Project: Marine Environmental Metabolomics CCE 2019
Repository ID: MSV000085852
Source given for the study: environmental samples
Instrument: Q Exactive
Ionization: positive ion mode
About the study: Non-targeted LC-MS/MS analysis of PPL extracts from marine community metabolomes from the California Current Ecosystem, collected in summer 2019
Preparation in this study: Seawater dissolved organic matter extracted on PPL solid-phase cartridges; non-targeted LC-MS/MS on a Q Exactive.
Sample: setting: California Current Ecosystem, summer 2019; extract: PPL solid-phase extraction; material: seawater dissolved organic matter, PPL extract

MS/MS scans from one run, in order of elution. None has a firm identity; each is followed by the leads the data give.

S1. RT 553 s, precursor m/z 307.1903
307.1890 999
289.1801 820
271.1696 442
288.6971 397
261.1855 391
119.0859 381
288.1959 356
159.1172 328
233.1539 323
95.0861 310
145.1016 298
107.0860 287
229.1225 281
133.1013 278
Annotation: Losses from the precursor: H2O to 289.1801, 2 H2O to 271.1696, CH2O2 to 261.1855. Low-mass fragments fit 159.1172 C12H15+, 119.0859 C9H11+, 107.0860 C8H11+, 95.0861 C7H11+.

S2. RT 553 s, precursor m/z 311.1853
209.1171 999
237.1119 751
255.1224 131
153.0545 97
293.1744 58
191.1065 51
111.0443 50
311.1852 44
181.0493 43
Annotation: Tentative composition C17H27O5+.
Fragment ions: 111.0443: C6H7O2+; 153.0545: C8H9O3+; 181.0493: C9H9O4+; 191.1065: C12H15O2+; 209.1171: C12H17O3+; 311.1852: C17H27O5+ precursor

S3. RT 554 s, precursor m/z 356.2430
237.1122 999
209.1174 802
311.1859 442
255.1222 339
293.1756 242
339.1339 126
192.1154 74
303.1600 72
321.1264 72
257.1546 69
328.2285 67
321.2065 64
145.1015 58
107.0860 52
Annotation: Tentative composition C19H34NO5+. A better scan would help confirm this.
Fragment ions: 107.0860: C8H11+; 209.1174: C12H17O3+; 257.1546: C17H21O2+ loss of C2H13NO3; 293.1756: C17H25O4+ loss of C2H9NO; 311.1859: C17H27O5+ loss of C2H7N; 321.2065: C19H29O4+ loss of H2O + NH3

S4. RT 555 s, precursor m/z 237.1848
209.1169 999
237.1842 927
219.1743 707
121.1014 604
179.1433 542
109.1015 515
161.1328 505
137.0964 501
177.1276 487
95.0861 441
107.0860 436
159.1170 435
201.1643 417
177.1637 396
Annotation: Losses from the precursor: H2O to 219.1743, 2 H2O to 201.1643, C2H4O2 to 177.1637. Low-mass fragments fit 161.1328 C12H17+, 137.0964 C9H13O+, 121.1014 C9H13+, 109.1015 C8H13+, 107.0860 C8H11+, 95.0861 C7H11+.

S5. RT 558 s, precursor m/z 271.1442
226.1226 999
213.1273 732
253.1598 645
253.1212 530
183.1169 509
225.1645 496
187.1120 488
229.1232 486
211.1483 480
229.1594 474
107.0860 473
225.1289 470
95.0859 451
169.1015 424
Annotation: Tentative composition C16H19N2O2+. The call may need more than this one scan.
Fragment ions: 95.0859: C7H11+; 107.0860: C8H11+; 169.1015: C13H13+; 183.1169: C14H15+ loss of C2H4N2O2; 187.1120: C13H15O+ loss of C3H4N2O; 213.1273: C15H17O+ loss of CH2N2O; 226.1226: C15H16NO+ loss of CH3NO; 229.1232: C15H17O2+ loss of CH2N2

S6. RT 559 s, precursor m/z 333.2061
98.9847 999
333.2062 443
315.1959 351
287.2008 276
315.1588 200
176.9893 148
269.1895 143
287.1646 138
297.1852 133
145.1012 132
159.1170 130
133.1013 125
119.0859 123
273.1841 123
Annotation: Ion formula C20H29O4+; adduct and structure open.
Fragment ions: 119.0859: C9H11+; 159.1170: C12H15+; 287.1646: C18H23O3+ loss of C2H6O; 287.2008: C19H27O2+ loss of CH2O2; 297.1852: C20H25O2+ loss of 2 H2O; 315.1959: C20H27O3+ loss of H2O; 333.2062: C20H29O4+ precursor

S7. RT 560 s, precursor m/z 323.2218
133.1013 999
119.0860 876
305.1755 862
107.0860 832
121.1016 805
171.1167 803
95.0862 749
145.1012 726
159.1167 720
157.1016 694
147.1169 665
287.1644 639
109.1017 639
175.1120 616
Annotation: Likely formula C19H30O4 ([M+H]+, ion C19H31O4+).
Fragment ions: 95.0862: C7H11+; 107.0860: C8H11+; 109.1017: C8H13+; 119.0860: C9H11+; 121.1016: C9H13+; 147.1169: C11H15+; 159.1167: C12H15+; 171.1167: C13H15+; 175.1120: C12H15O+

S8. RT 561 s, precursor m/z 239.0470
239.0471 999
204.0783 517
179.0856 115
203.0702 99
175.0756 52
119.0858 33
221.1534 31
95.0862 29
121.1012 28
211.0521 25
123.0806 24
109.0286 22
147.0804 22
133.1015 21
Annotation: Tentative composition C12H12ClO3+.
Fragment ions: 109.0286: C6H5O2+; 119.0858: C9H11+; 123.0806: C8H11O+; 147.0804: C10H11O+ loss of C2HClO2; 175.0756: C11H11O2+ loss of CHClO; 203.0702: C12H11O3+ loss of HCl; 204.0783: C12H12O3+•; 211.0521: C11H12ClO2+ loss of CO; 239.0471: C12H12ClO3+ precursor

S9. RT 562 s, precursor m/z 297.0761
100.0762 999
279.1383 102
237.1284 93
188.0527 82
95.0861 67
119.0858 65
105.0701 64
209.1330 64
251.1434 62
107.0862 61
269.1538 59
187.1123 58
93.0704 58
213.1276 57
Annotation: Low-mass fragments fit 100.0762 C5H10NO+, 95.0861 C7H11+, 93.0704 C7H9+.

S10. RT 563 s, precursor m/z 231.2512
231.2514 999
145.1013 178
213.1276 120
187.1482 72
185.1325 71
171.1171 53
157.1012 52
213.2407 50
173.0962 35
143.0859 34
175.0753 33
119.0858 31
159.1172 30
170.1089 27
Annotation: Losses from the precursor: H2O to 213.2407.

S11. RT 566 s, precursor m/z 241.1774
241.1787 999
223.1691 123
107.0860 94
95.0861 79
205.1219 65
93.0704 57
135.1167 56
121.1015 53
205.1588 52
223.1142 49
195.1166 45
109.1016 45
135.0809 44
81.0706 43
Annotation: Ion formula C12H26NaO3+; adduct and structure open. Another ion of the same compound would help confirm this.

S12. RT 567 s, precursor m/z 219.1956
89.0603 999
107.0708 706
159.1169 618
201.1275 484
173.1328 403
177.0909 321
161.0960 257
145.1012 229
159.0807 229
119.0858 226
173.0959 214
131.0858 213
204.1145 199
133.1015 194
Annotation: Likely formula C12H26O3 ([M+H]+, ion C12H27O3+).

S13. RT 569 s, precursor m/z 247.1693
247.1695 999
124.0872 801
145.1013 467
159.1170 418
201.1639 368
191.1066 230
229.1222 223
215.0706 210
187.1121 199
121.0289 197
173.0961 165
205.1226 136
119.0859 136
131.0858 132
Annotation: Ion formula C16H23O2+; adduct and structure open.
Fragment ions: 119.0859: C9H11+; 121.0289: C7H5O2+; 131.0858: C10H11+; 159.1170: C12H15+ loss of C4H8O2; 187.1121: C13H15O+ loss of C3H8O; 191.1066: C12H15O2+ loss of C4H8; 201.1639: C15H21+ loss of CH2O2; 205.1226: C13H17O2+ loss of C3H6; 247.1695: C16H23O2+ precursor

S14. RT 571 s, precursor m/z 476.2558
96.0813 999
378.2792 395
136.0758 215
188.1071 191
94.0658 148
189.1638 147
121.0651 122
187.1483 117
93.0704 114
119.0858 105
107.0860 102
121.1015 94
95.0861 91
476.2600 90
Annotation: Ranked ion formulas (unconfirmed): C26H39NO5P+ 0.33. Losses from the precursor: H3PO4 to 378.2792. Low-mass fragments fit 136.0758 C8H10NO+, 121.1015 C9H13+, 121.0651 C8H9O+, 119.0858 C9H11+, 107.0860 C8H11+, 96.0813 C6H10N+, 95.0861 C7H11+, 94.0658 C6H8N+, 93.0704 C7H9+. Commonly read as 136.0758 (tyrosine immonium), though other structures fit.

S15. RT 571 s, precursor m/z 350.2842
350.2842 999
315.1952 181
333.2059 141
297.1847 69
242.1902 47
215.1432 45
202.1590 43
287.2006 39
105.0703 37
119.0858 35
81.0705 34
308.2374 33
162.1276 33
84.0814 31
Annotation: Losses from the precursor: C3H6 to 308.2374. Low-mass fragments fit 119.0858 C9H11+, 105.0703 C8H9+, 84.0814 C5H10N+, 81.0705 C6H9+. Commonly read as 84.0814 (lysine or pipecolate immonium), though other structures fit.
